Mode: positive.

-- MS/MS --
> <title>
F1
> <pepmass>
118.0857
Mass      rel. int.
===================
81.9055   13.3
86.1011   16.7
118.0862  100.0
Best ion formula, uncertain: C5H12NO2+. This scan alone may not settle the call. RT = 9.1 min

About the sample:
Species: Homo sapiens
Instrument: maXis
Study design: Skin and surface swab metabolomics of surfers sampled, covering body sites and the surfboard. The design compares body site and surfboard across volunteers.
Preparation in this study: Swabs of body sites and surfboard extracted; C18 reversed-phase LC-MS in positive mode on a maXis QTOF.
Material: skin swab: Chest
Method: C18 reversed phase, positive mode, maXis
Dataset: Surferbiome Ireland
Keywords: surfer, american gut
Repository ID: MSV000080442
